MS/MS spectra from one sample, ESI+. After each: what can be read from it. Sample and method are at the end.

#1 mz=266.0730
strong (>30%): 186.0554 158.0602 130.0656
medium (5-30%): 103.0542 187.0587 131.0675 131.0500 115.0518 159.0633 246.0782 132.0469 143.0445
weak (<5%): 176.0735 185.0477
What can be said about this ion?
No confident formula. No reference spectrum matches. tR 3.8 min.

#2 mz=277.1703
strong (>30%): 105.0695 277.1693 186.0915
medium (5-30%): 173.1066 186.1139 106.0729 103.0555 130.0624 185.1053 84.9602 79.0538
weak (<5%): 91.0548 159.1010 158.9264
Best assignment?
Fragments with one fitting formula: 105.0695 C8H9+, 79.0538 C6H7+. No confident formula. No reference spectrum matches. tR 4.9 min.

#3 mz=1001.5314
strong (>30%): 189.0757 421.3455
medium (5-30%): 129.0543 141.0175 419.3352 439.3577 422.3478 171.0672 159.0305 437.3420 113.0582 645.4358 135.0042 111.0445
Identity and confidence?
Likely formula C50H80O20 ([M+H]+, ion C50H81O20+). tR 5.3 min.
Peak assignments: 111.0445: C6H7O2+; 129.0543: C6H9O3+; 141.0175: C6H5O4+; 189.0757: C8H13O5+; 419.3352: C23H47O6+; 421.3455: C30H45O+; 437.3420: C30H45O2+; 439.3577: C30H47O2+; 645.4358: C38H61O8+

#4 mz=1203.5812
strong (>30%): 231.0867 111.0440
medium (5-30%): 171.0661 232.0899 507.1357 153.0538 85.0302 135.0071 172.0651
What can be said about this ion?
Best ion formula, uncertain: C58H91O26+. tR 5.3 min.
Peak assignments: 111.0440: C6H7O2+; 153.0538: C8H9O3+; 171.0661: C8H11O4+; 231.0867: C10H15O6+; 507.1357: C20H27O15+

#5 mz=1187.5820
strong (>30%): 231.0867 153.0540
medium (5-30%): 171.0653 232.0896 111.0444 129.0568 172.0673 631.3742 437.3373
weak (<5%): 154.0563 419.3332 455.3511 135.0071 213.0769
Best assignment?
Fragments with one fitting formula: 171.0653 C8H11O4+, 111.0444 C6H7O2+. No confident formula. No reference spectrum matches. tR 5.4 min.

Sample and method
Source given for the study: food metagenome
MS platform: maXis
Material: food and beverage
Method: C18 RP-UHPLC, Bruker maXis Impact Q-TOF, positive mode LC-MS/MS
Extract: ethanol
Dataset: Global Foodomics dataset 3500
Keywords: food
Accession: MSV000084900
